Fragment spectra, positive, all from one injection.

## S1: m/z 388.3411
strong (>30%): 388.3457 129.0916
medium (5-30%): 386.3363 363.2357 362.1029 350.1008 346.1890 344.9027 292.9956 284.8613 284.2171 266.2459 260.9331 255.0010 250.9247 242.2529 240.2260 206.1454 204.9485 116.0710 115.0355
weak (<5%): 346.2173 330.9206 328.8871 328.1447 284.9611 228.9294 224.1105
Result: Formula: undetermined. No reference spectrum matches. Eluted at 7.3 min.

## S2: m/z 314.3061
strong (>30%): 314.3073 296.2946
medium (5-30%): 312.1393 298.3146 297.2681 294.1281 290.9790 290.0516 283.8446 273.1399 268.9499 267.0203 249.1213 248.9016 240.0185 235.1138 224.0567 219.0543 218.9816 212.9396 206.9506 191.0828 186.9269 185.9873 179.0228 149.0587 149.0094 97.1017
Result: Best ion formula, uncertain: C19H40NO2+. Estimated probability 0.90. Eluted at 7.0 min.
Annotated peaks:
m/z 314.3073 C19H40NO2+ precursor
m/z 296.2946 C19H38NO+ (loss of H2O)
m/z 97.1017 C7H13+

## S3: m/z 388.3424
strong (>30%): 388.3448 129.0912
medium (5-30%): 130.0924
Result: Candidate ion formulas, none certain: C22H46NO4+ 0.38. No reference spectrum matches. Eluted at 7.4 min.

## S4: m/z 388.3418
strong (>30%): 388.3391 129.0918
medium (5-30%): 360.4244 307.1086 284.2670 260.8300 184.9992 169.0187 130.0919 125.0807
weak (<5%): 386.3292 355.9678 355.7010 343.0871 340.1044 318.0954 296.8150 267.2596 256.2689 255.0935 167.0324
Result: Best ion formula, uncertain: C22H46NO4+. Estimated probability 0.66. Eluted at 7.3 min.
Annotated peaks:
m/z 388.3391 C22H46NO4+ precursor
m/z 129.0918 C7H13O2+

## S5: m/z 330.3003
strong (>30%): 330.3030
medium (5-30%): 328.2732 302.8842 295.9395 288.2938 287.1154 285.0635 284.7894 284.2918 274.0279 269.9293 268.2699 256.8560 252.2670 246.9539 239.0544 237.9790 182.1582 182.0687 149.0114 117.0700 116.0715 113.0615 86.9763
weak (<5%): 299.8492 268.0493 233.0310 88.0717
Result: Formula: undetermined. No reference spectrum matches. Eluted at 7.0 min.

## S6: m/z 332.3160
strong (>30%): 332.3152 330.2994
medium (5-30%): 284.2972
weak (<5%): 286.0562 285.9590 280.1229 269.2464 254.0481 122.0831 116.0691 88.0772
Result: Best ion formula, uncertain: C19H42NO3+. Eluted at 6.9 min.

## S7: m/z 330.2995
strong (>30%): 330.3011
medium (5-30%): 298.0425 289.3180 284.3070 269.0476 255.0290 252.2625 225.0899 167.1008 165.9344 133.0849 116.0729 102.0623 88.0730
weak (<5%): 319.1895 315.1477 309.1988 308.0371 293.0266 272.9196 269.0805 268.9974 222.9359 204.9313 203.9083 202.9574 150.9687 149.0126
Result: Best ion formula, uncertain: C19H40NO3+. A better scan would help confirm this. Eluted at 7.0 min.

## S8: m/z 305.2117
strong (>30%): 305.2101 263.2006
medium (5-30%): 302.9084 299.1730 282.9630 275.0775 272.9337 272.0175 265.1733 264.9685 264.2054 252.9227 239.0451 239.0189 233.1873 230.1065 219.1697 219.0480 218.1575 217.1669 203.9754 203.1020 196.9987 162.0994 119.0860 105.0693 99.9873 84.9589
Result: Best ion formula, uncertain: C19H29O3+. Eluted at 7.3 min.

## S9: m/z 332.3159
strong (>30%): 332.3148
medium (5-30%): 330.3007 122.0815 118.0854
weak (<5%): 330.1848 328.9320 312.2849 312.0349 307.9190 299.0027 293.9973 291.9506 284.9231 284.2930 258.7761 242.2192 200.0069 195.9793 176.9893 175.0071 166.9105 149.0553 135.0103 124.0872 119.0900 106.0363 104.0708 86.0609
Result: Best ion formula, uncertain: C19H42NO3+. Eluted at 6.7 min.

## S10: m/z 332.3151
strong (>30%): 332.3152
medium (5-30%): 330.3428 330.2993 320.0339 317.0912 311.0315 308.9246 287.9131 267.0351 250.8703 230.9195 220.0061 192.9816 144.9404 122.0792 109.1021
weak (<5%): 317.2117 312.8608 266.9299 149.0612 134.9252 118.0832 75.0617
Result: Best ion formula, uncertain: C19H42NO3+. A better scan would help confirm this. Eluted at 6.6 min.

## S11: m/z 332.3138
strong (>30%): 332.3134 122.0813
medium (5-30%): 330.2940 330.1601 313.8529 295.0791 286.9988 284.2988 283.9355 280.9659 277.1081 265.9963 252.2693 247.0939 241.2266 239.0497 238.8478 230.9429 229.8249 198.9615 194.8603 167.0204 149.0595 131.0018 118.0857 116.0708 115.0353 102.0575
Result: Best ion formula, uncertain: C19H42NO3+. A better scan would help confirm this. Eluted at 6.6 min.

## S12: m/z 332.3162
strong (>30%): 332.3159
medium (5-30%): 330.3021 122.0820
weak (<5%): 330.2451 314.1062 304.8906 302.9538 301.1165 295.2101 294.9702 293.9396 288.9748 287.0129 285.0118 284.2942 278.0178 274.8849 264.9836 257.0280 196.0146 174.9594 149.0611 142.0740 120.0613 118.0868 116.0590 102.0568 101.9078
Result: Best ion formula, uncertain: C19H42NO3+. Eluted at 6.7 min.

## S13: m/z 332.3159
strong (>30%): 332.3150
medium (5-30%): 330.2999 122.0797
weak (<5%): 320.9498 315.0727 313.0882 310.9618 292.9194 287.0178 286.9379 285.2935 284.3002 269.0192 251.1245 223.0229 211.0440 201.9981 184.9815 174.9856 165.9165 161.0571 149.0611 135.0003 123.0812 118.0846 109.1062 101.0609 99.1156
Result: Best ion formula, uncertain: C19H42NO3+. Eluted at 6.7 min.

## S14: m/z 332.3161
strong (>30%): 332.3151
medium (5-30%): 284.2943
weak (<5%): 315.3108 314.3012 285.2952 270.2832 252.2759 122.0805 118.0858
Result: Best ion formula, uncertain: C19H42NO3+. A better scan would help confirm this. Estimated probability 0.90. Eluted at 6.8 min.
Annotated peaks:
m/z 332.3151 C19H42NO3+ precursor
m/z 284.2943 C18H38NO+ (loss of CH4O2)
m/z 122.0805 C4H12NO3+
m/z 118.0858 C5H12NO2+

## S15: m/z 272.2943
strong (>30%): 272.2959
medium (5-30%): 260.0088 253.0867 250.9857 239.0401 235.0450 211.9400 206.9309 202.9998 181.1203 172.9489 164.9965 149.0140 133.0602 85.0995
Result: Best ion formula, uncertain: C17H38NO+. A better scan would help confirm this. Eluted at 6.6 min.

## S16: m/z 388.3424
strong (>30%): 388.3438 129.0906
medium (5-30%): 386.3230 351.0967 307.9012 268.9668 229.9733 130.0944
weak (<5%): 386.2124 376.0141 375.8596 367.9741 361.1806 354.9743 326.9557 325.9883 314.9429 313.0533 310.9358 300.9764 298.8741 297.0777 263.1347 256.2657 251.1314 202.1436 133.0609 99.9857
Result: Best ion formula, uncertain: C22H46NO4+. Estimated probability 0.66. Eluted at 7.2 min.
Annotated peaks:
m/z 388.3438 C22H46NO4+ precursor
m/z 202.1436 C10H20NO3+
m/z 129.0906 C7H13O2+

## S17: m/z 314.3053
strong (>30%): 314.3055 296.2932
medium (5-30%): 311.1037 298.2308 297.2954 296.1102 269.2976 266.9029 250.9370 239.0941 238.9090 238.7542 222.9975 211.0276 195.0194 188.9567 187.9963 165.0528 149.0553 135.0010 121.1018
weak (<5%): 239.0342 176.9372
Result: Best ion formula, uncertain: C19H40NO2+. Estimated probability 0.79. Eluted at 7.0 min.
Annotated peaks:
m/z 314.3055 C19H40NO2+ precursor
m/z 296.2932 C19H38NO+ (loss of H2O)
m/z 121.1018 C9H13+

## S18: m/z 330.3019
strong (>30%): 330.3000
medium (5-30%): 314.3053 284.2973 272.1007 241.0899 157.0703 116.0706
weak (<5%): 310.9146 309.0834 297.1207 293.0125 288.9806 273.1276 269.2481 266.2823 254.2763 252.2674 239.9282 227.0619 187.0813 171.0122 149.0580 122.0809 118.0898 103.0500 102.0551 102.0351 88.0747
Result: Best ion formula, uncertain: C19H40NO3+. A better scan would help confirm this. Eluted at 6.9 min.

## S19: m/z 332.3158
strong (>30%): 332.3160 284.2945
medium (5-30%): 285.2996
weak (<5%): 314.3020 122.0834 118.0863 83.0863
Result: Best ion formula, uncertain: C19H42NO3+. A better scan would help confirm this. Estimated probability 0.90. Eluted at 6.9 min.
Annotated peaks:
m/z 284.2945 C18H38NO+ (loss of CH4O2)
m/z 118.0863 C5H12NO2+
m/z 83.0863 C6H11+

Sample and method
Mass spectrometer: maXis
Run type: blank
Dataset: CalTech murine model autism study
Keywords: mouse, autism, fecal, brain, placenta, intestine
